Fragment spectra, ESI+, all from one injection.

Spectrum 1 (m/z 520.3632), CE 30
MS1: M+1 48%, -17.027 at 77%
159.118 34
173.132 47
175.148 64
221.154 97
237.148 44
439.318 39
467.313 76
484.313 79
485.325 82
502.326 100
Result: C30H50NO6+; most likely C30H46O6 as [M+NH4]+. No structure assigned. (p = 0.98). RT = 13.4 min.
Peaks:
159.118 C12H15+
173.132 C13H17+
175.148 C13H19+
221.154 C14H21O2+
237.148 C14H21O3+
485.325 C30H45O5+ (loss of H2O + NH3)

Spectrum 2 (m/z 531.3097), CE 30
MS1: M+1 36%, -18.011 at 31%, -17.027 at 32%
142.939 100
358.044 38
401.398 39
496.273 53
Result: Ion formula probably C26H47N2O7S+. A better scan would help confirm this. RT = 13.5 min

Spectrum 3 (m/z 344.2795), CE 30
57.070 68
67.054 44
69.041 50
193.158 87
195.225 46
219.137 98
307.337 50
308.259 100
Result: Ion formula probably C19H38NO4+. RT = 13.1 min

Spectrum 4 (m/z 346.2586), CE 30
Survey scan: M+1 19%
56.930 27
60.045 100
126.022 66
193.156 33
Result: The ion is C18H36NO5+. A better scan would help confirm this. Much of the strong signal is not assigned to this ion. RT = 13.4 min

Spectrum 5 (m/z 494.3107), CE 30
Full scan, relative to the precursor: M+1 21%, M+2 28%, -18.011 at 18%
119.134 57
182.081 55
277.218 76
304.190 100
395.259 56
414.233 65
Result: Ion formula probably C27H44NO7+. A better scan would help confirm this. (p = 0.74). RT = 13.3 min.
Peaks:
182.081 C9H12NO3+
304.190 C18H26NO3+
395.259 C26H35O3+ (loss of CH9NO4)

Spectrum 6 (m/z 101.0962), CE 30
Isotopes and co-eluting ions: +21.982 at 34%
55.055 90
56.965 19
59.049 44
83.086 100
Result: C6H13O+; most likely C6H12O as [M+H]+. No structure assigned. (p = 0.73). RT = 13.5 min.
Peaks:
55.055 C4H7+ (loss of C2H6O)
59.049 C3H7O+ (loss of C3H6)
83.086 C6H11+ (loss of H2O)

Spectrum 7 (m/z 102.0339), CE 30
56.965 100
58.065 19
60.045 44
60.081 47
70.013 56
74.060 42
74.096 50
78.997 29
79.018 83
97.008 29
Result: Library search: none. No formula scored well. The spectrum may be mixed. RT = 13.3 min

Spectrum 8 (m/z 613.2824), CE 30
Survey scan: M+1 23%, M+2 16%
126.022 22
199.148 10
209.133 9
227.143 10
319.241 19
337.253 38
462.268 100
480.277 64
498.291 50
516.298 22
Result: The ion is C26H49N2O10S2+. RT = 13.5 min

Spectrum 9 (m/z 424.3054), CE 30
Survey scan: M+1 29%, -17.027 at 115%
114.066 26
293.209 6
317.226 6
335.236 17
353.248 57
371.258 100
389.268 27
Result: [M+NH4]+ of C24H38O5; probably 3-Dehydrocholic acid, CC(CCC(=O)O)C1CCC2C3C(O)CC4CC(=O)CCC4(C)C3CC(O)C12C or a near isomer. Likely class: Steroids and steroid derivatives. (p = 0.81). RT = 13.1 min.
Chance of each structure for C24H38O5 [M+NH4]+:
3-Dehydrocholic acid, CC(CCC(=O)O)C1CCC2C3C(O)CC4CC(=O)CCC4(C)C3CC(O)C12C: 33%
not listed: 67%
Peaks:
353.248 C24H33O2+ (loss of H9NO3)
371.258 C24H35O3+ (loss of 2 H2O + NH3)
389.268 C24H37O4+ (loss of H2O + NH3)

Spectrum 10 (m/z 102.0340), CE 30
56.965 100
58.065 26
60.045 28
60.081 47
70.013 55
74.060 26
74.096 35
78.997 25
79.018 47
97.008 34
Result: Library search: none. No formula scored well. The spectrum may be mixed. RT = 13.6 min

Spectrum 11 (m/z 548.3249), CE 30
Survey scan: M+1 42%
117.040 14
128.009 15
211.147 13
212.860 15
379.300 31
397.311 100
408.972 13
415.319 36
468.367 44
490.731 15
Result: Ion formula probably C27H50NO8S+. The call may need more than this one scan. RT = 13.5 min

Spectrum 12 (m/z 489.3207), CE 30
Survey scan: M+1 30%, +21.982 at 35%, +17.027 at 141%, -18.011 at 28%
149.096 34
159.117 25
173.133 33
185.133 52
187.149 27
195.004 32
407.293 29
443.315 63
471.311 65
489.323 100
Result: C29H45O6+; most likely C29H44O6 as [M+H]+. No structure assigned. (p = 0.73). RT = 13.5 min.
Peaks:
149.096 C10H13O+
159.117 C12H15+
173.133 C13H17+
185.133 C14H17+
443.315 C28H43O4+ (loss of CH2O2)
471.311 C29H43O5+ (loss of H2O)
489.323 C29H45O6+ (precursor)

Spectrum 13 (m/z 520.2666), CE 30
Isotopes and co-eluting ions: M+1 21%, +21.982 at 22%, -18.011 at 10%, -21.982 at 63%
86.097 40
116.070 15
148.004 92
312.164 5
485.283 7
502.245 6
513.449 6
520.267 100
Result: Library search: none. No formula scored well. Small ions: 116.070 C5H10NO2+, 86.097 C5H12N+. RT = 13.5 min

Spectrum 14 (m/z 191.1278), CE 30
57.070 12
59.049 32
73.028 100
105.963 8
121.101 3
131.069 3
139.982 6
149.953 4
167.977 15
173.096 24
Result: C9H19O4+; most likely C9H18O4 as [M+H]+. No structure assigned. (p = 0.74) The spectrum may be mixed. RT = 13.5 min.
Chance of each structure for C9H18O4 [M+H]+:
2-(2-butoxyethoxy)ethyl formate, CCCCOCCOCCOC=O: 13%
not listed: 87%
Peaks:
57.070 C4H9+
59.049 C3H7O+
73.028 C3H5O2+

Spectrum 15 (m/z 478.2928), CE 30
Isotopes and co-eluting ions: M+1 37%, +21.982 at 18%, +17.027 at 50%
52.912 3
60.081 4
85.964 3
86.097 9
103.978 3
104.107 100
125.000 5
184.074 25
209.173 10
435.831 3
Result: C23H45NO7P+; most likely C23H44NO7P as [M+H]+. No structure assigned. Likely class: Glycerophospholipids. (p = 0.85). RT = 13.4 min.
Peaks:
60.081 C3H10N+
86.097 C5H12N+
104.107 C5H14NO+
125.000 C2H6O4P+
184.074 C5H15NO4P+

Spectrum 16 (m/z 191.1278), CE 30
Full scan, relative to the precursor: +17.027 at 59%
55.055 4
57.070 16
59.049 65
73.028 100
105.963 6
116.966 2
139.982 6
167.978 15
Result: C9H19O4+; most likely C9H18O4 as [M+H]+. No structure assigned. (p = 0.74). RT = 13.2 min.
Chance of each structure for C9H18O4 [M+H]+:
2-(2-butoxyethoxy)ethyl formate, CCCCOCCOCCOC=O: 13%
not listed: 87%
Peaks:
57.070 C4H9+
59.049 C3H7O+
73.028 C3H5O2+

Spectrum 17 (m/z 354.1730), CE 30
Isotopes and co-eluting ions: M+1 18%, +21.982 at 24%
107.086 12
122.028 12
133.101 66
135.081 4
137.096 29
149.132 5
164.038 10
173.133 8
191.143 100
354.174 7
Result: C18H28NO4S+; most likely C18H27NO4S as [M+H]+. No structure assigned. (p = 0.82). RT = 13.5 min.
Peaks:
107.086 C8H11+
122.028 C3H8NO2S+
133.101 C10H13+
137.096 C9H13O+
149.132 C11H17+
164.038 C5H10NO3S+
173.133 C13H17+
191.143 C13H19O+
354.174 C18H28NO4S+ (precursor)

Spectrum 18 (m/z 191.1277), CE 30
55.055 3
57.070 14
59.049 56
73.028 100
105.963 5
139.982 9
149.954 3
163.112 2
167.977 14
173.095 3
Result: C9H19O4+; most likely C9H18O4 as [M+H]+. No structure assigned. (p = 0.74) The spectrum may be mixed. RT = 13.3 min.
Chance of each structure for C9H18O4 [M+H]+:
2-(2-butoxyethoxy)ethyl formate, CCCCOCCOCCOC=O: 13%
not listed: 87%
Peaks:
57.070 C4H9+
59.049 C3H7O+
73.028 C3H5O2+

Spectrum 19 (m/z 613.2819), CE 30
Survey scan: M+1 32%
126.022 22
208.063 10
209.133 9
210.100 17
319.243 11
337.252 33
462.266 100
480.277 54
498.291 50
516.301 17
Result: Tentatively 3-Sulfocholyltaurine, CC(CCC(=O)NCCS(=O)(=O)O)C1CCC2C3C(O)CC4CC(OS(=O)(=O)O)CCC4(C)C3CC(O)C12C or a related isomer (C26H45NO10S2, [M+NH4]+). Likely class: Steroids and steroid derivatives. (p = 0.52). RT = 13.4 min.
Chance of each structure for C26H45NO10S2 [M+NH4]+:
3-Sulfocholyltaurine, CC(CCC(=O)NCCS(=O)(=O)O)C1CCC2C3C(O)CC4CC(OS(=O)(=O)O)CCC4(C)C3CC(O)C12C: 25%
CC(CCC(=O)NCCS(=O)(=O)O)C1CCC2C3C(OS(=O)(=O)O)CC4CC(O)CCC4(C)C3CC(O)C12C: 10%
CC(CCC(=O)NCCS(=O)(=O)O)C1CCC2C3C(OS(=O)(=O)O)C(O)C4CC(O)CCC4(C)C3CCC12C: 4%
not listed: 61%
Peaks:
126.022 C2H8NO3S+
210.100 C10H14N2O3+•
498.291 C23H48NO6S2+
516.301 C26H46NO7S+ (loss of H3NO3S)

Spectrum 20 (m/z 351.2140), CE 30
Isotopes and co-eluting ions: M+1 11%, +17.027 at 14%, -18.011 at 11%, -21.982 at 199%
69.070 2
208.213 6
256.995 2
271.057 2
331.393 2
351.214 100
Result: Ion formula probably C18H32NaO5+. This ion alone may not settle the call. RT = 13.5 min

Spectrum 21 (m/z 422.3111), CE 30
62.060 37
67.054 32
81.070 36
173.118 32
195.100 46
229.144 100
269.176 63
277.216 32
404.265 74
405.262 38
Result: The ion is C21H44NO7+. A better scan would help confirm this. RT = 13.4 min

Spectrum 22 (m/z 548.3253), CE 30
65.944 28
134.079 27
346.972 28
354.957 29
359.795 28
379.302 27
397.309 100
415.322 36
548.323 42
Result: Ion formula probably C27H50NO8S+. The spectrum may be mixed. RT = 13.4 min

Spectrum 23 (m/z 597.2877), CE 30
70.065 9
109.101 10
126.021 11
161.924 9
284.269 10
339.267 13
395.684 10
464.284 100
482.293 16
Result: Ion formula probably C26H49N2O9S2+. RT = 13.1 min

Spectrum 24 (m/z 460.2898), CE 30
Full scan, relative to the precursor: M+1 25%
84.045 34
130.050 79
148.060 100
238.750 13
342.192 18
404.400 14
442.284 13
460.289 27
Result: C23H42NO8+; most likely C23H41NO8 as [M+H]+. No structure assigned. Likely class: Carboxylic acids and derivatives. (p = 0.79). RT = 13.4 min.
Peaks:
84.045 C4H6NO+
130.050 C5H8NO3+
148.060 C5H10NO4+
342.192 C17H28NO6+
460.289 C23H42NO8+ (precursor)

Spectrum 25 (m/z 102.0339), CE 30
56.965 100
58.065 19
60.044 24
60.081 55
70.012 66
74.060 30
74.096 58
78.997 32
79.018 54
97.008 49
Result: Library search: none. No formula scored well. The spectrum may be mixed. RT = 13.5 min

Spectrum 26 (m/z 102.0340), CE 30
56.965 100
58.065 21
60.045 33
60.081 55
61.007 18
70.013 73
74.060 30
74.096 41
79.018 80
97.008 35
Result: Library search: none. No formula scored well. The spectrum may be mixed. RT = 13.4 min

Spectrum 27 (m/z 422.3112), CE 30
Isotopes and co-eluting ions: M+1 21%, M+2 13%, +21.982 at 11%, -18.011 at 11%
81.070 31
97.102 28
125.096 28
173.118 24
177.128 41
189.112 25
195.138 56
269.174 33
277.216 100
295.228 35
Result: Probably MG 18:1;O3, C21H40O7, as [M+NH4]+. (p = 0.80). RT = 13.6 min.
Peaks:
81.070 C6H9+
97.102 C7H13+
125.096 C8H13O+
173.118 C9H17O3+
177.128 C12H17O+
189.112 C9H17O4+
195.138 C12H19O2+
277.216 C18H29O2+
295.228 C18H31O3+

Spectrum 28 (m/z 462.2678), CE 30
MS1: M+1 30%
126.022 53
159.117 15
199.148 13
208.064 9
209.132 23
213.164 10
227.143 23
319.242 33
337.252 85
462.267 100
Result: Ion formula probably C26H40NO4S+. (p = 0.64). RT = 13.2 min.
Peaks:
126.022 C2H8NO3S+
159.117 C12H15+
199.148 C15H19+
208.064 C7H14NO4S+
209.132 C16H17+
213.164 C16H21+
227.143 C16H19O+
319.242 C24H31+
337.252 C24H33O+
462.267 C26H40NO4S+ (precursor)

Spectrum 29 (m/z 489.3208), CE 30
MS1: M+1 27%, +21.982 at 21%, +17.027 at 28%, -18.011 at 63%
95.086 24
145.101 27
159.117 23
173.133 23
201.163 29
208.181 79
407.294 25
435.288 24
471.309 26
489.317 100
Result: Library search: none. No formula scored well. Small ions: 173.133 C13H17+, 159.117 C12H15+, 95.086 C7H11+. RT = 13.1 min

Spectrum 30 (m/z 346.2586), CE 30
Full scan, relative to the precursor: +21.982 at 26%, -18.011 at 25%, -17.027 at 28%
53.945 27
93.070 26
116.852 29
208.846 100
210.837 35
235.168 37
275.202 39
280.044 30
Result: The ion is C18H36NO5+. A better scan would help confirm this. Much of the strong signal is not assigned to this ion. RT = 13.5 min

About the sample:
Acquired on: Thermo Q Exactive Orbitrap
Run type: pooled QC
Sample: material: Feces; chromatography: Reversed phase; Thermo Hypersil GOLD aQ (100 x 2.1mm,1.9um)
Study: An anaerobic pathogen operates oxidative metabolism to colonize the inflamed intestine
